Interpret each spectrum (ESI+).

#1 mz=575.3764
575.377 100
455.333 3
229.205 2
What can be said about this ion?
[M+Na]+ of C28H56O10; probably CCCCCCCCCCCC(=O)OCCOCCOCCOCCOCCOCCOCCOCCO or a near isomer. Class: Fatty Acyls. This ion alone may not settle the call. Retention time: 484 s.

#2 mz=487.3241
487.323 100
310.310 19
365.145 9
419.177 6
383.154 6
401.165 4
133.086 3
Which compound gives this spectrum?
Ion formula C24H48NaO8+; adduct and structure open. This ion alone may not settle the call. Retention time: 486 s.

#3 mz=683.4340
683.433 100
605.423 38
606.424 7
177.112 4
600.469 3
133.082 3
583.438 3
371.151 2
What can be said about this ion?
Tentative composition C37H63O11+. A better scan would help confirm this. Retention time: 491 s.

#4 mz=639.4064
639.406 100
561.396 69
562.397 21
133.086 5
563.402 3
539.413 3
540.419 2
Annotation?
Tentative composition C33H60NaO10+. A better scan would help confirm this. Retention time: 492 s.

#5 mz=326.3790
326.378 100 precursor
186.222 28 C12H28N+ (loss of C10H20)
324.327 5
What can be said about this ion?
Tentatively Didecyl-dimethylammonium, CCCCCCCCCC[N+](C)(C)CCCCCCCCCC or a related isomer (C22H48N, [M]+). A better scan would help confirm this. Retention time: 496 s.
Possible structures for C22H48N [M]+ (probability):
Didecyl-dimethylammonium, CCCCCCCCCC[N+](C)(C)CCCCCCCCCC, p=0.54
something else, p=0.46

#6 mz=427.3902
324.327 100 C21H42NO+ (loss of C4H9NO2)
325.330 22
311.295 14 C20H39O2+ (loss of C5H12N2O)
What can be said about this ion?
Tentatively carboxymethyl-dimethyl-[3-(octadecanoylamino)propyl]azanium, CCCCCCCCCCCCCCCCCC(=O)NCCC[N+](C)(C)CC(=O)[O-] or a related isomer (C25H50N2O3, [M+H]+). Retention time: 500 s.
Possible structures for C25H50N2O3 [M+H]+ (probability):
carboxymethyl-dimethyl-[3-(octadecanoylamino)propyl]azanium, CCCCCCCCCCCCCCCCCC(=O)NCCC[N+](C)(C)CC(=O)[O-], p=0.52
something else, p=0.48

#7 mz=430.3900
311.295 100 C20H39O2+ (loss of C5H13NO2)
312.299 21
325.330 11
430.390 9 precursor
324.326 8 C21H42NO+ (loss of C4H10O3)
Annotation?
Tentatively bis(2-hydroxyethyl)-methyl-(2-octadecanoyloxyethyl)azanium, CCCCCCCCCCCCCCCCCC(=O)OCC[N+](C)(CCO)CCO or a related isomer (C25H52NO4, [M]+). Retention time: 501 s.
Possible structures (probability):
bis(2-hydroxyethyl)-methyl-(2-octadecanoyloxyethyl)azanium, CCCCCCCCCCCCCCCCCC(=O)OCC[N+](C)(CCO)CCO as [M]+, p=0.61
2-(2-prop-2-enoxyethoxy)ethyl octadecanoate, C=CCOCCOCCOC(=O)CCCCCCCCCCCCCCCCC as [M+NH4]+, p=0.04
2-[2-[2-(methylamino)ethoxy]ethoxy]ethyl octadecanoate, CCCCCCCCCCCCCCCCCC(=O)OCCOCCOCCNC as [M+H]+, p=0.03
something else, p=0.32

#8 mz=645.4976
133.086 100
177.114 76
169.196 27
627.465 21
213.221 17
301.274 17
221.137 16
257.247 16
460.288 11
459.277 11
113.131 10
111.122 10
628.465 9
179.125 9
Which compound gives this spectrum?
By mass alone: 169.196 C12H25+, 113.131 C8H17+. Formula: undetermined. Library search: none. Retention time: 505 s.

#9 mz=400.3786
311.294 100 C20H39O2+ (loss of C4H11NO)
312.297 24
400.378 14 precursor
313.300 6
What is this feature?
Tentatively 2-hydroxyethyl-dimethyl-(2-octadecanoyloxyethyl)azanium, CCCCCCCCCCCCCCCCCC(=O)OCC[N+](C)(C)CCO or a related isomer (C24H50NO3, [M]+). Retention time: 513 s.
Possible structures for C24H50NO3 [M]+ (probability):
2-hydroxyethyl-dimethyl-(2-octadecanoyloxyethyl)azanium, CCCCCCCCCCCCCCCCCC(=O)OCC[N+](C)(C)CCO, p=0.59
something else, p=0.41

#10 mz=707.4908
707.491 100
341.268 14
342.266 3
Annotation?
Likely formula C35H72O12 ([M+Na]+, ion C35H72NaO12+). This ion alone may not settle the call. Retention time: 515 s.

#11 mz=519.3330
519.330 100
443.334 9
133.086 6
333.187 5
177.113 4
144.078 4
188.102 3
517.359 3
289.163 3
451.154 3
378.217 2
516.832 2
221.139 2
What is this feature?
Tentative formulas, best first: C30H47O7+, score 0.24. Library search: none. Retention time: 520 s.

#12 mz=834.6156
133.087 100 C6H13O3+
834.616 98 precursor
177.113 83 C8H17O4+
271.264 32 C17H35O2+
817.584 23 C41H85O15+ (loss of NH3)
315.289 21 C19H39O3+
221.137 20 C10H21O5+
117.091 15 C6H13O2+
183.211 15 C13H27+
265.163 14 C12H25O6+
227.238 14 C15H31O+
175.097 12 C8H15O4+
131.069 11 C6H11O3+
309.191 11 C14H29O7+
635.389 9 C28H59O15+ (loss of C13H29N)
113.133 9 C8H17+
818.588 9
397.244 9 C18H37O9+
What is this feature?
Tentative composition C41H88NO15+. Retention time: 525 s.
Possible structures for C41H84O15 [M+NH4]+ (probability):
CCCCCCCCCCCCCOCCOCCOCCOCCOCCOCCOCCOCCOCCOCCOCCOCCOCCOCCO, p=0.33
CC(C)CCCCCCCCCCOCCOCCOCCOCCOCCOCCOCCOCCOCCOCCOCCOCCOCCOCCO, p=0.08
something else, p=0.59

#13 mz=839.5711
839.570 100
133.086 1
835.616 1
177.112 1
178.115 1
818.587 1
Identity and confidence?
Tentative composition C41H84NaO15+. A better scan would help confirm this. Retention time: 526 s.

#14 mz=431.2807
431.280 100 precursor
144.079 15
133.085 11
333.184 11 C23H25O2+ (loss of C3H14O3)
177.112 11
Identity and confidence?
Likely formula C26H38O5 ([M+H]+, ion C26H39O5+). A better scan would help confirm this. Retention time: 526 s.
Possible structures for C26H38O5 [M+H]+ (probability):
Lupulone C, CC(C)=CCC1(CC=C(C)C)C(=O)C(C(=O)CC(C)C)=C2OC(C(C)(C)O)CC2=C1O, p=0.25
CCC(C)C(=O)C1=C(O)C(CC=C(C)C)=C2OC(C(C)(C)O)CC2(CC=C(C)C)C1=O (in silico), p=0.06
CCC(C)C(=O)C1=C2OC(C(C)(C)O)CC2=C(O)C(CC=C(C)C)(CC=C(C)C)C1=O, p=0.04
something else, p=0.65

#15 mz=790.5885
133.086 100 C6H13O3+
177.112 71 C8H17O4+
790.589 70 precursor
271.262 27 C17H35O2+
773.563 19 C39H81O14+ (loss of NH3)
315.289 19 C19H39O3+
183.212 19 C13H27+
221.138 19 C10H21O5+
117.091 13 C6H13O2+
774.565 13 C38H80NO14+ (loss of CH4)
175.098 12
265.164 12 C12H25O6+
272.265 10
134.090 10
227.238 10 C15H31O+
141.164 9 C10H21+
591.358 9 C26H55O14+ (loss of C13H29N)
127.152 8
What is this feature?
Tentative composition C39H84NO14+. Retention time: 526 s.
Possible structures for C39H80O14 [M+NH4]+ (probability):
CCCCCCCCCCCCCOCCOCCOCCOCCOCCOCCOCCOCCOCCOCCOCCOCCOCCO, p=0.22
CC(C)CCCCCCCCCCOCCOCCOCCOCCOCCOCCOCCOCCOCCOCCOCCOCCOCCO, p=0.04
something else, p=0.74

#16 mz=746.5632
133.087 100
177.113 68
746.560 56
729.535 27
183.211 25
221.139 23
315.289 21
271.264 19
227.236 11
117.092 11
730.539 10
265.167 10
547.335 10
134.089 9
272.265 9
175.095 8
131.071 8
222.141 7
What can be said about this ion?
Mass differences fit NH3 to 729.535. Tentative formulas, best first: C41H81NO8P+, score 0.22. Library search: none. Retention time: 529 s.

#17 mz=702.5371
133.086 100 C6H13O3+
177.113 62 C8H17O4+
702.536 44 precursor
183.211 26 C13H27+
271.264 25 C17H35O2+
685.505 21 C35H73O12+ (loss of NH3)
221.138 17 C10H21O5+
315.289 17 C19H39O3+
503.306 16 C22H47O12+ (loss of C13H29N)
686.509 11 C34H72NO12+ (loss of CH4)
175.098 9
227.238 8 C15H31O+
131.070 7 C6H11O3+
127.150 7 C9H19+
265.166 7 C12H25O6+
619.442 7
309.189 6 C14H29O7+
117.092 5 C6H13O2+
Identity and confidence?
Likely formula C35H72O12 ([M+NH4]+, ion C35H76NO12+). Class: Organooxygen compounds. Retention time: 530 s.
Possible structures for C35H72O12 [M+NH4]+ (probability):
CCCCCCCCCCCCCOCCOCCOCCOCCOCCOCCOCCOCCOCCOCCOCCO, p=0.32
CC(C)CCCCCCCCCCOCCOCCOCCOCCOCCOCCOCCOCCOCCOCCOCCO, p=0.04
something else, p=0.64

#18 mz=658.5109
133.087 100 C6H13O3+
177.113 68 C8H17O4+
658.510 33 precursor
641.484 27 C33H69O11+ (loss of NH3)
183.211 22 C13H27+
271.264 19 C17H35O2+
221.139 18 C10H21O5+
315.290 18 C19H39O3+
459.281 17 C20H43O11+ (loss of C13H29N)
642.488 13
227.237 13 C15H31O+
117.091 11 C6H13O2+
265.164 9 C12H25O6+
134.090 8
175.097 7 C8H15O4+
131.070 7 C6H11O3+
309.190 7 C14H29O7+
415.257 6 C18H39O10+
What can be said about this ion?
Tentatively C13-Alcohol-10-ethoxylate, CCCCCCCCCCCCCOCCOCCOCCOCCOCCOCCOCCOCCOCCOCCO or a related isomer (C33H68O11, [M+NH4]+). Class: Organooxygen compounds. Retention time: 532 s.
Possible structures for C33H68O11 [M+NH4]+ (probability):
C13-Alcohol-10-ethoxylate, CCCCCCCCCCCCCOCCOCCOCCOCCOCCOCCOCCOCCOCCOCCO, p=0.41
CC(C)CCCCCCCCCCOCCOCCOCCOCCOCCOCCOCCOCCOCCOCCO, p=0.04
something else, p=0.55

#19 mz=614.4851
133.086 100 C6H13O3+
177.113 88 C8H17O4+
415.252 23 C18H39O10+ (loss of C13H29N)
597.457 22 C31H65O10+ (loss of NH3)
183.212 22 C13H27+
271.264 22 C17H35O2+
221.138 20 C10H21O5+
614.484 19 precursor
315.290 11 C19H39O3+
598.458 9
117.092 8 C6H13O2+
227.237 8 C15H31O+
178.116 7
111.117 7 C8H15+
127.149 6 C9H19+
371.229 6 C16H35O9+
134.090 6
175.098 6 C8H15O4+
What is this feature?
Tentatively CCCCCCCCCCCCCOCCOCCOCCOCCOCCOCCOCCOCCOCCO or a related isomer (C31H64O10, [M+NH4]+). Class: Organooxygen compounds. Retention time: 534 s.
Possible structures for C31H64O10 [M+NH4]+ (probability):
CCCCCCCCCCCCCOCCOCCOCCOCCOCCOCCOCCOCCOCCO, p=0.37
CC(C)CCCCCCCCCCOCCOCCOCCOCCOCCOCCOCCOCCOCCO, p=0.06
CCCCCCCCCCC(C)COCCOCCOCCOCCOCCOCCOCCOCCOCCO, p=0.04
something else, p=0.53

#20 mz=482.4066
133.087 100
177.113 62
283.177 60 C12H27O7+ (loss of C13H29N)
239.149 22 C10H23O6+
195.124 20 C8H19O5+
465.377 16 C25H53O7+ (loss of NH3)
183.213 15
134.090 15
284.178 13
178.117 10
271.264 9
113.134 8 C8H17+
466.384 6
151.096 6 C6H15O4+
127.149 6 C9H19+
221.140 6
182.995 6
117.092 5 C6H13O2+
Which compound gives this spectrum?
Likely formula C25H52O7 ([M+NH4]+, ion C25H56NO7+). Class: Organooxygen compounds. Retention time: 540 s.
Possible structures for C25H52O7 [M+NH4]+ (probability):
CCCCCCCCCCCCCOCCOCCOCCOCCOCCOCCO, p=0.24
CCCCCCCCCCCC(C)OCCOCCOCCOCCOCCOCCO (in silico), p=0.08
something else, p=0.68

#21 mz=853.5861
853.584 100 precursor
471.240 3 C20H39O12+
472.242 2
What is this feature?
Likely formula C42H86O15 ([M+Na]+, ion C42H86NaO15+). This ion alone may not settle the call. Retention time: 550 s.

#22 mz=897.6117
897.612 100 precursor
471.235 29
369.297 11
472.240 8
370.301 4
473.236 2
177.112 2 C8H17O4+
893.652 2
894.644 2
134.090 1
133.086 1 C6H13O3+
449.260 1
895.612 1
Identity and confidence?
Likely formula C44H90O16 ([M+Na]+, ion C44H90NaO16+). This ion alone may not settle the call. Retention time: 551 s.

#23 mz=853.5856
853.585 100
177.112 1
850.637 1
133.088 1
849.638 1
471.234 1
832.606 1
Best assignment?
Ion formula C42H86NaO15+; adduct and structure open. This ion alone may not settle the call. Retention time: 551 s.

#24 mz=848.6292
133.087 100 C6H13O3+
848.630 84 precursor
177.112 58 C8H17O4+
831.600 33 C42H87O15+ (loss of NH3)
285.278 31 C18H37O2+
221.139 25 C10H21O5+
329.305 19 C20H41O3+
197.226 17 C14H29+
265.166 16 C12H25O6+
832.607 16 C41H86NO15+ (loss of CH4)
241.254 14 C16H33O+
175.097 14 C8H15O4+
134.089 13
117.092 13 C6H13O2+
309.192 12 C14H29O7+
178.114 11
635.382 10 C28H59O15+
471.239 9
What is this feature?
Tentatively CCCCCCCCCCCCCCOCCOCCOCCOCCOCCOCCOCCOCCOCCOCCOCCOCCOCCOCCO or a related isomer (C42H86O15, [M+NH4]+). Class: Organooxygen compounds. Retention time: 552 s.
Possible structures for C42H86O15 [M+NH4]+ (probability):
CCCCCCCCCCCCCCOCCOCCOCCOCCOCCOCCOCCOCCOCCOCCOCCOCCOCCOCCO, p=0.36
something else, p=0.64

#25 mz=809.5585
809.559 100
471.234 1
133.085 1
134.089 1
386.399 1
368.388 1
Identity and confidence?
Ion formula C40H82NaO14+; adduct and structure open. This ion alone may not settle the call. Retention time: 553 s.

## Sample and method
Study organism: Homo sapiens
Acquired on: maXis
Material: child mattress dust
Health: no asthma
Study: Mattress Dust
